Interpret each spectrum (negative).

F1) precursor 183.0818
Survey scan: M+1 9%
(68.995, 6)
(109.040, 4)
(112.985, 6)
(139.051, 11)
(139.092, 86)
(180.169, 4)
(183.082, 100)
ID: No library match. Formula candidates: C10H12FO2- (43% of fragment height). If right, neutral C10H13FO2, [M-H]-. Neutral losses: CO2 to 139.092. It comes off at 0.7 min. CE 57.

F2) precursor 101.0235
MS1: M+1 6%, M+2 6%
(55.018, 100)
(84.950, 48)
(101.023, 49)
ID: Tentative composition C4H5O3-. A better scan would help confirm this. It comes off at 0.7 min. CE 57.
Annotated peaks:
- 101.023 precursor
- 55.018 C3H3O- (loss of CH2O2)

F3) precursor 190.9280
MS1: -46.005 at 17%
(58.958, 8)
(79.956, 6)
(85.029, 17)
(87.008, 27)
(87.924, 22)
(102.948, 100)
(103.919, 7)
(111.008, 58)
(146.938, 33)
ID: Likely inorganic or metal-containing ion. It comes off at 0.7 min. CE 57.

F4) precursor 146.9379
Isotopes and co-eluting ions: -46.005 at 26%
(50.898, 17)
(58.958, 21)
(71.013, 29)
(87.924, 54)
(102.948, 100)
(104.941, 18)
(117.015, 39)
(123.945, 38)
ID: Likely inorganic or metal-containing ion. It comes off at 0.8 min. CE 57.

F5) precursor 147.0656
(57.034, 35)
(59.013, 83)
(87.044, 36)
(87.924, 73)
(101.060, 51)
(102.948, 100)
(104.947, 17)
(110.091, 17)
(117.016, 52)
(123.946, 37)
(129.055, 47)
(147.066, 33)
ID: Ion formula C6H11O4-; adduct and structure open. The spectrum may be mixed. It comes off at 0.8 min. CE 57.

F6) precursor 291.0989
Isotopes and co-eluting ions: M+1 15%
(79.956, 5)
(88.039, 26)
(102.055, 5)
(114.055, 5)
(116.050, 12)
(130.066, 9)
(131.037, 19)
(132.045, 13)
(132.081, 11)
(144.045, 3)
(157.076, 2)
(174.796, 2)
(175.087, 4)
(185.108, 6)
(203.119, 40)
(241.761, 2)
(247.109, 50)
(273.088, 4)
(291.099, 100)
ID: Tentative composition C14H15N2O5-. It comes off at 0.8 min. CE 57.
Annotated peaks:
- 291.099 precursor
- 273.088 C14H13N2O4- (loss of H2O)
- 247.109 C13H15N2O3- (loss of CO2)
- 203.119 C12H15N2O- (loss of C2O4)
- 185.108 C12H13N2- (loss of C2H2O5)
- 175.087 C10H11N2O- (loss of C4H4O4)
- 157.076 C10H9N2- (loss of C4H6O5)
- 144.045 C9H6NO- (loss of C5H9NO4)
- 132.081 C9H10N- (loss of C5H5NO5)
- 132.045 C8H6NO- (loss of C6H9NO4)
- 130.066 C9H8N- (loss of C5H7NO5)
- 116.050 C8H6N- (loss of C6H9NO5)
- 114.055 C5H8NO2- (loss of C9H7NO3)
- 102.055 C4H8NO2- (loss of C10H7NO3)
- 88.039 C3H6NO2-

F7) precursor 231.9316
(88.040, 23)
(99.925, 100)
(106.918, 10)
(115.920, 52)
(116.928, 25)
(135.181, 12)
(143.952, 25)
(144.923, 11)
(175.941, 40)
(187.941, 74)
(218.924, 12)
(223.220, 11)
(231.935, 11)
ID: Likely inorganic or metal-containing ion. It comes off at 0.8 min. CE 57.

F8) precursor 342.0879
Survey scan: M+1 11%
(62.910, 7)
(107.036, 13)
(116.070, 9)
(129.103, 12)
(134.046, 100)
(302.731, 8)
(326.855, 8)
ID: Tentative composition C12H16N5O5S-. It comes off at 0.8 min. CE 57.
Annotated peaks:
- 134.046 C5H4N5-
- 129.103 C6H13N2O-
- 116.070 C5H10NO2-
- 107.036 C4H3N4-

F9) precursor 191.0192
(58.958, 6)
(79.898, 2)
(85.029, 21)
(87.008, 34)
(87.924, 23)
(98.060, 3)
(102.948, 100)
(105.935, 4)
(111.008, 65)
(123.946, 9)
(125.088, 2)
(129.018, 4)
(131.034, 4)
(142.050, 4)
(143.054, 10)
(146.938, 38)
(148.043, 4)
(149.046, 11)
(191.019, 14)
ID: Ion formula C6H7O7-; adduct and structure open. Some main peaks are unassigned, so the spectrum may be mixed. The spectrum may be mixed. It comes off at 0.8 min. CE 57.

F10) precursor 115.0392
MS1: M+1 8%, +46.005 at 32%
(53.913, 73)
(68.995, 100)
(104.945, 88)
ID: Ion formula C5H7O3-; adduct and structure open. A better scan would help confirm this. Some main peaks are unassigned, so the spectrum may be mixed. It comes off at 0.8 min. CE 57.

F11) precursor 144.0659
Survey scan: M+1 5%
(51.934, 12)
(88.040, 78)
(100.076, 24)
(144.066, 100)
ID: C6H10NO3-; most likely C6H11NO3 as [M-H]-. No structure assigned. It comes off at 0.9 min. CE 57.
Annotated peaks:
- 144.066 precursor
- 100.076 C5H10NO- (loss of CO2)
- 88.040 C3H6NO2- (loss of C3H4O)
Chance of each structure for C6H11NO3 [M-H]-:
- 26% N-Propionylalanine, CCC(=O)NC(C)C(=O)O
- 5% 3,4-dihydroxy-3,5-dimethylpyrrolidin-2-one, CC1NC(=O)C(C)(O)C1O
- 69% none of these

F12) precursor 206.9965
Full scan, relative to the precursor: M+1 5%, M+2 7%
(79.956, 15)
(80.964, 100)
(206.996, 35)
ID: C6H7O6S-; most likely C6H8O6S as [M-H]-. No structure assigned. It comes off at 0.9 min. CE 57.
Annotated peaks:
- 206.996 precursor
- 80.964 HO3S- (loss of C6H6O3)
Chance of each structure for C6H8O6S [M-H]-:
- 8% furaneol sulfate, CC1=C(OS(=O)(=O)O)C(=O)C(C)O1
- 4% 2-(2,5-dioxooxolan-3-yl)ethanesulfonic acid, O=C1CC(CCS(=O)(=O)O)C(=O)O1
- 3% 2,7-dioxooxepane-4-sulfonic acid, O=C1CCC(S(=O)(=O)O)CC(=O)O1
- 85% none of these

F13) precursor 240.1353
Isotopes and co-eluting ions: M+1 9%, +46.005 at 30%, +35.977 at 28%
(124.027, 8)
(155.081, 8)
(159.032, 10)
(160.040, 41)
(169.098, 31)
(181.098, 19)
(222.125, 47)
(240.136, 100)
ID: Ion formula C11H18N3O3-; adduct and structure open. It comes off at 0.9 min. CE 57.

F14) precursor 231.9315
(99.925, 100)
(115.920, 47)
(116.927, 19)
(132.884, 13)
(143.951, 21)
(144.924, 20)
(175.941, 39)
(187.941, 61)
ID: Likely inorganic or metal-containing ion. It comes off at 0.9 min. CE 57.

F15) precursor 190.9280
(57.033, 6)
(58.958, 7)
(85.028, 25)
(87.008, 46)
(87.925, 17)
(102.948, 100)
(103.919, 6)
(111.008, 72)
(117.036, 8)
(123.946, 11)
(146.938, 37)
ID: Likely inorganic or metal-containing ion. The spectrum may be mixed. It comes off at 0.9 min. CE 57.

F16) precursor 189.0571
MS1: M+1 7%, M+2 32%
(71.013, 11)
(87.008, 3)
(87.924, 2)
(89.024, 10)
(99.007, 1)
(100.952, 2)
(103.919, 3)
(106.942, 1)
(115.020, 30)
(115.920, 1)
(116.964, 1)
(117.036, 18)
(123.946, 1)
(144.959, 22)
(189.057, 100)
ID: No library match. No confident formula. It comes off at 0.9 min. CE 57.

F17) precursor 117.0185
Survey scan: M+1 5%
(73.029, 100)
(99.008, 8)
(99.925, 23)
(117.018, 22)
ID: Likely Succinic acid, O=C(O)CCC(=O)O (C4H6O4, [M-H]-). It comes off at 0.9 min. CE 57.
Annotated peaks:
- 117.018 precursor
- 99.008 C4H3O3- (loss of H2O)
- 73.029 C3H5O2- (loss of CO2)
Chance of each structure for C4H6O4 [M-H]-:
- 75% Succinic acid, O=C(O)CCC(=O)O
- 25% none of these

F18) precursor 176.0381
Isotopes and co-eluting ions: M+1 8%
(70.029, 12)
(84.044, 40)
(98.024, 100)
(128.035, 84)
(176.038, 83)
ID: Likely N-formyl-l-methionine, CSCCC(NC=O)C(=O)O (C6H11NO3S, [M-H]-). Class: Carboxylic acids and derivatives. It comes off at 0.9 min. CE 57.
Annotated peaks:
- 176.038 precursor
- 128.035 C5H6NO3- (loss of CH4S)
- 98.024 C4H4NO2- (loss of C2H6OS)
- 84.044 C4H6NO- (loss of C2H4O2S)
- 70.029 C3H4NO- (loss of C3H6O2S)
Chance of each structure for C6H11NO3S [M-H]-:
- 74% N-formyl-l-methionine, CSCCC(NC=O)C(=O)O
- 26% none of these

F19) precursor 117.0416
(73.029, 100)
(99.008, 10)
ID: Tentative composition C2H5N4O2-. A better scan would help confirm this. The spectrum may be mixed. It comes off at 1.0 min. CE 57.
Chance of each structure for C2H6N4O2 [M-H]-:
- 18% Biurea, NC(=O)NNC(N)=O
- 82% none of these

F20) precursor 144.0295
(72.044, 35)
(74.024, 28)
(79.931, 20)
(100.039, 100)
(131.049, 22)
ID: C5H6NO4-; most likely C5H7NO4 as [M-H]-. No structure assigned. It comes off at 1.0 min. CE 57.
Annotated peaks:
- 100.039 C4H6NO2- (loss of CO2)
- 74.024 C2H4NO2- (loss of C3H2O2)
- 72.044 C3H6NO- (loss of C2O3)
Chance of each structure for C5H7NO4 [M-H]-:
- 7% 2-(5-oxo-1,2-oxazolidin-2-yl)acetic acid, O=C(O)CN1CCC(=O)O1
- 7% 4-oxoglutaramic acid, NC(=O)C(=O)CCC(=O)O
- 3% CNC1C(=O)OC1C(=O)O (in silico)
- 3% azetidine-2,3-dicarboxylic acid, O=C(O)C1CNC1C(=O)O
- 80% none of these

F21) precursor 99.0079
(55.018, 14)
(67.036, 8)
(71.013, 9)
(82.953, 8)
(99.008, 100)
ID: Tentative composition C4H3O3-. It comes off at 1.0 min. CE 57.
Annotated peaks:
- 99.008 precursor
- 71.013 C3H3O2- (loss of CO)
- 55.018 C3H3O- (loss of CO2)
Chance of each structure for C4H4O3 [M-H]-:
- 41% Succinic anhydride, O=C1CCC(=O)O1
- 59% none of these

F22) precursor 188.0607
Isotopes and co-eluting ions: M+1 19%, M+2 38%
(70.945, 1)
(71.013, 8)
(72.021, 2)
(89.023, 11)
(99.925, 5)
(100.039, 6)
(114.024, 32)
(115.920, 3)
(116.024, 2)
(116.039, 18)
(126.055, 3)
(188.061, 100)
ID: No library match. No confident formula. It comes off at 1.0 min. CE 57.

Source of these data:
Acquired on: Thermo Q Exactive HF hybrid Orbitrap
Preparation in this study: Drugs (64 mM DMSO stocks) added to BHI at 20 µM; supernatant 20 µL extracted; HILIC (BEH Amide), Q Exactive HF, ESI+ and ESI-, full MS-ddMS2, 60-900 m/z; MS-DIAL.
Dose: 20 µM
Medium: Brain Heart Infusion
Material: bacterial growth medium
Run type: medium control
Treatment: Ranitidinehydrochloride
Project: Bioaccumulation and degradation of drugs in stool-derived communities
